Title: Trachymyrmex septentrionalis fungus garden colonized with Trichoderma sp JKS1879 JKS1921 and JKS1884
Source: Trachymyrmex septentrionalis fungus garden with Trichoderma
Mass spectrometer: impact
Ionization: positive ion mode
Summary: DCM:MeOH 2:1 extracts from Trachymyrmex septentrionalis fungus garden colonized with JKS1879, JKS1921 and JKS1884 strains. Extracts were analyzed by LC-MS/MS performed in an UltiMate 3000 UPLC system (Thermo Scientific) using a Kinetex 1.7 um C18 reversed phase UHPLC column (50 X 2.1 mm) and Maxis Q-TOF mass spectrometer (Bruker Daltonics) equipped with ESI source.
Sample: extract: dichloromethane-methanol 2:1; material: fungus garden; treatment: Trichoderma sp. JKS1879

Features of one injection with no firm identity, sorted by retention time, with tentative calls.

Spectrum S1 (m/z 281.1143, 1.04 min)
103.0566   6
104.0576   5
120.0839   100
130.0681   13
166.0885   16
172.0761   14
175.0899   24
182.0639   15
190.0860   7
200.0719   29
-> Likely Asp-Phe, NC(CC(=O)O)C(=O)NC(Cc1ccccc1)C(=O)O or a close isomer (C13H16N2O5, [M+H]+). Much of the strong signal is not assigned to this ion.

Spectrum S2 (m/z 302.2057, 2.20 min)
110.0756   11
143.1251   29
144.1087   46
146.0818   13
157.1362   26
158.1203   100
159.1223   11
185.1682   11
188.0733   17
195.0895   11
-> Best ion formula, uncertain: C14H28N3O4+. This spectrum alone may not be enough to confirm it. Much of the strong signal is not assigned to this ion.

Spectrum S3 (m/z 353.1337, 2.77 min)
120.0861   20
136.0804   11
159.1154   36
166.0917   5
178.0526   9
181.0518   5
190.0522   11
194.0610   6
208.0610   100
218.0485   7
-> Best ion formula, uncertain: C16H21N2O7+. Confidence 0.60.
Peak assignments: 181.0518 C9H9O4+; 190.0522 C10H8NO3+; 194.0610 C13H8NO+; 208.0610 C10H10NO4+

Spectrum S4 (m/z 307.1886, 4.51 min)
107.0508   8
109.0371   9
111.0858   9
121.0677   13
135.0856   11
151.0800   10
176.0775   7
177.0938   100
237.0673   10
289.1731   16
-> Best ion formula, uncertain: C18H27O4+. This scan alone may not settle the call. Much of the strong signal is not assigned to this ion.

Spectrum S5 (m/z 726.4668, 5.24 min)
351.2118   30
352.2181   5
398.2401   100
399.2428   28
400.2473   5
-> Candidate ion formulas, none certain: C39H69NO9P+ 0.09.

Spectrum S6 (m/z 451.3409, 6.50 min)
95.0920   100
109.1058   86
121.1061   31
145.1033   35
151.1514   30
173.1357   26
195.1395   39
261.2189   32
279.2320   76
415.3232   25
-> Best ion formula, uncertain: C27H47O5+. Much of the strong signal is not assigned to this ion.

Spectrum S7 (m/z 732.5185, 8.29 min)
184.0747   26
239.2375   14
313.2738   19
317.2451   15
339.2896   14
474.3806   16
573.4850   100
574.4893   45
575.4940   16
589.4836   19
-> Best ion formula, uncertain: C39H75NO9P+. Confidence 0.61.
Peak assignments: 184.0747 C5H15NO4P+; 239.2375 C16H31O+; 313.2738 C19H37O3+; 339.2896 C21H39O3+; 474.3806 C26H52NO6+; 589.4836 C37H65O5+

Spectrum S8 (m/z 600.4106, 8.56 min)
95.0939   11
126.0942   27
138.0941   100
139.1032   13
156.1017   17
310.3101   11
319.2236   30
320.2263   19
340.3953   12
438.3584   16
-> Precursor loses C6H10O5 to 438.3584.
